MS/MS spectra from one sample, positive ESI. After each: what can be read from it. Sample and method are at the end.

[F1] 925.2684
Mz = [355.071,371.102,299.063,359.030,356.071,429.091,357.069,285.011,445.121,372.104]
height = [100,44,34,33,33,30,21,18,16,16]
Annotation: Likely siloxane background ion. tR 657 s.

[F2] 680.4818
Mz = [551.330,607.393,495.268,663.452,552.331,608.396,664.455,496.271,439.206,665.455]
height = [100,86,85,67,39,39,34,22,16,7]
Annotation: Tentative composition C42H67NO4P+. tR 678 s.

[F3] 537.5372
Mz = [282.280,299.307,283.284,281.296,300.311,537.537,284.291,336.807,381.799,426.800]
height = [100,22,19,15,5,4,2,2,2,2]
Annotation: Composition C34H69N2O2+; not identified further. A better scan would help confirm this. tR 678 s.

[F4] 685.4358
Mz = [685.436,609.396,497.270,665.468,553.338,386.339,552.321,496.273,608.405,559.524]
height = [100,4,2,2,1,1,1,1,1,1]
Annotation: Tentative composition C42H63NaO4P+. This ion alone may not settle the call. tR 679 s.

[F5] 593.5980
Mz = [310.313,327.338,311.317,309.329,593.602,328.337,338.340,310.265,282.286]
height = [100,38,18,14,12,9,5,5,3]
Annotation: Tentative composition C38H77N2O2+. The call may need more than this one scan. tR 686 s.

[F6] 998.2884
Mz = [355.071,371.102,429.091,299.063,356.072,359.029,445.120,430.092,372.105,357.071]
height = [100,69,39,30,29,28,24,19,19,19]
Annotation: Likely siloxane background ion. tR 688 s.

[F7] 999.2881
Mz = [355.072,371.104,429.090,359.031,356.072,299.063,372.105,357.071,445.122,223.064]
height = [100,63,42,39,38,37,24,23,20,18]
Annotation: Likely siloxane background ion. tR 690 s.

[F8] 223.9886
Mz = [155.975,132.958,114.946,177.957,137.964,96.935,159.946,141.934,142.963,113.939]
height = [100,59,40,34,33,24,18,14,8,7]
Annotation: Likely inorganic or metal-containing ion. tR 728 s.

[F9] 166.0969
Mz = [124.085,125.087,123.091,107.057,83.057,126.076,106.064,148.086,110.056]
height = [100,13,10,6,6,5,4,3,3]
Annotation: Tentative composition C8H12N3O+. A better scan would help confirm this. Much of the strong signal is not assigned to this ion. tR 729 s.

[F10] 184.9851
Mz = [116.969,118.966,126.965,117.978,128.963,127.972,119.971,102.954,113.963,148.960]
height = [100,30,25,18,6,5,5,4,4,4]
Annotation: Likely inorganic or metal-containing ion. tR 734 s.

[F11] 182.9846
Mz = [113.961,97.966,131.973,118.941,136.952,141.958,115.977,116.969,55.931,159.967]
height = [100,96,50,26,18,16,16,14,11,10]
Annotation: Likely inorganic or metal-containing ion. tR 743 s.

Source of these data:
Organism or sample type: Leptospira
Instrument: maXis
Study design: Three Leptospira strains were grown in two media, a minimal medium and a medium with vitamin B12, to compare their metabolite profiles. Blanks and standard mixes were run alongside the cultures.
Medium: medium with vitamin B12
Method: C18 LC-MS/MS positive mode, maXis
Strain: V10
Project: Leptospira-media-test
Accession: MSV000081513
